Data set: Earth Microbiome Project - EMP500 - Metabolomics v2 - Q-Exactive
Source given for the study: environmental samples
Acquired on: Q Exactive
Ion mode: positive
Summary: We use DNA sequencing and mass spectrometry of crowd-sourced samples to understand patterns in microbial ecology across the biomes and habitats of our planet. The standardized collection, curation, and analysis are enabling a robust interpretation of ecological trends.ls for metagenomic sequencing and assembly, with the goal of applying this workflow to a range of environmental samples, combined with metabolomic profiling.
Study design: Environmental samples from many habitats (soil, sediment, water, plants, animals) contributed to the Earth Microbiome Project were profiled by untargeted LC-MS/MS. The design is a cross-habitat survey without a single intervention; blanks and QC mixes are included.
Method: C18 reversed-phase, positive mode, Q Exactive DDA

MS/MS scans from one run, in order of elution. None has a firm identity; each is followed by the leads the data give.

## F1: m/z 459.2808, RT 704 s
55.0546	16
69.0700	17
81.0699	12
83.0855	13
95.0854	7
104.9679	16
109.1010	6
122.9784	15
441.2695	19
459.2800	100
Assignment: Mass differences fit H2O to 441.2695. By mass alone: 109.1010 C8H13+, 95.0854 C7H11+, 83.0855 C6H11+, 81.0699 C6H9+, 69.0700 C5H9+, 55.0546 C4H7+.

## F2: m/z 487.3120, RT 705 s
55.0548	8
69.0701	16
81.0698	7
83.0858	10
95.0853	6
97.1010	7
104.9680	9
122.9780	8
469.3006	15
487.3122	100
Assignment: Formula candidates: C22H47O11+ 0.55. The first would be C22H46O11 as [M+H]+. Assuming C22H47O11+: fragment formulas: 469.3006 C22H45O10+, 97.1010 C7H13+, 95.0853 C7H11+, 83.0858 C6H11+, 81.0698 C6H9+, 69.0701 C5H9+, 55.0548 C4H7+. Mass differences fit H2O to 469.3006.

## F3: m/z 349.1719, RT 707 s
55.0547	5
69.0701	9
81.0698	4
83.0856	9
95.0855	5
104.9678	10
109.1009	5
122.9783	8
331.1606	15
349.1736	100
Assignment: Mass differences fit H2O to 331.1606. By mass alone: 109.1009 C8H13+, 95.0855 C7H11+, 83.0856 C6H11+, 81.0698 C6H9+, 69.0701 C5H9+.

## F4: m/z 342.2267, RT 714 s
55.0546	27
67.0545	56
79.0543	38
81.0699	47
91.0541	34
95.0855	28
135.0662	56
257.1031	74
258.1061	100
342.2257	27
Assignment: By mass alone: 135.0662 C6H7N4+, 95.0855 C7H11+, 91.0541 C7H7+, 81.0699 C6H9+, 79.0543 C6H7+, 67.0545 C5H7+, 55.0546 C4H7+. Commonly read as 91.0541 (benzyl or tropylium), though other structures fit.

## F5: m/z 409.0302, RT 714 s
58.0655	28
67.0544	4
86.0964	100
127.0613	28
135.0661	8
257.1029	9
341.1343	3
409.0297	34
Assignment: Formula candidates: C15H14ClN6O2S2+ 0.09. By mass alone: 135.0661 C6H7N4+, 86.0964 C5H12N+, 58.0655 C3H8N+. Commonly read as 86.0964 (leucine or isoleucine immonium), though other structures fit.

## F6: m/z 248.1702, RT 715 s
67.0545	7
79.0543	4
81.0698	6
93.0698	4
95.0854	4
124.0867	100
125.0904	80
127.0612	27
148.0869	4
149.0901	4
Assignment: Unassigned.

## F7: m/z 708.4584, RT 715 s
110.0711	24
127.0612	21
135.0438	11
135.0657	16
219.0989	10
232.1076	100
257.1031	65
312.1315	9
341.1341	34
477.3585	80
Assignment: By mass alone: 110.0711 C5H8N3+. Commonly read as 110.0711 (histidine immonium), though other structures fit.

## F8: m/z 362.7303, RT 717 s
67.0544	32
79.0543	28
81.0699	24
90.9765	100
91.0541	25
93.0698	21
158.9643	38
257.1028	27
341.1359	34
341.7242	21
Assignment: By mass alone: 93.0698 C7H9+, 91.0541 C7H7+, 81.0699 C6H9+, 79.0543 C6H7+, 67.0544 C5H7+. Commonly read as 91.0541 (benzyl or tropylium), though other structures fit.

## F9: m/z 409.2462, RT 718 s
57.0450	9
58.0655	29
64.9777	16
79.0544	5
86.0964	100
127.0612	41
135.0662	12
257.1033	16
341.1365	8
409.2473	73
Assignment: By mass alone: 135.0662 C6H7N4+, 86.0964 C5H12N+, 58.0655 C3H8N+, 57.0450 C2H5N2+. Commonly read as 86.0964 (leucine or isoleucine immonium), though other structures fit.

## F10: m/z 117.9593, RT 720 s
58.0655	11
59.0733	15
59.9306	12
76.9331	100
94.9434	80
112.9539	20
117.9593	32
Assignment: Reads as inorganic or metal-containing ion. Estimated probability 0.80.

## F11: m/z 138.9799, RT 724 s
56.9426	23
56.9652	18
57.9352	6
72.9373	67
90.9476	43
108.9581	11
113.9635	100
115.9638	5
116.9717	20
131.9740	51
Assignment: Reads as inorganic or metal-containing ion. Estimated probability 0.80.

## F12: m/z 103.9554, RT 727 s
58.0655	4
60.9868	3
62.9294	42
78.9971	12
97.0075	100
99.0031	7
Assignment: Reads as inorganic or metal-containing ion. This scan alone may not settle the call. Estimated probability 0.78.

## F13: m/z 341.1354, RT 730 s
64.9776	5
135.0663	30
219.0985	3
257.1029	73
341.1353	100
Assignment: Likely formula C16H16N6O3 ([M+H]+, ion C16H17N6O3+). Estimated probability 0.74.
Peak assignments: m/z 135.0663 C6H7N4+; m/z 219.0985 C9H11N6O+; m/z 257.1029 C13H13N4O2+; m/z 341.1353 precursor
Structure candidates for C16H16N6O3 [M+H]+, most likely first: clathridimine, CN1C(=N)NC(=Nc2nc(Cc3ccc4c(c3)OCO4)cn2C)C1=O, p=0.13; Cc1noc(CNc2ncc(Cc3ccc4c(c3)OCO4)c(N)n2)n1 (in silico), p=0.05; none of these, p=0.82

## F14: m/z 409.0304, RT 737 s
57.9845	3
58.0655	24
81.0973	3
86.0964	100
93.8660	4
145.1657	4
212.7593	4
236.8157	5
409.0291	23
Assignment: Formula candidates: C11H15N4O9P2+ 0.49. By mass alone: 86.0964 C5H12N+, 58.0655 C3H8N+. Commonly read as 86.0964 (leucine or isoleucine immonium), though other structures fit.
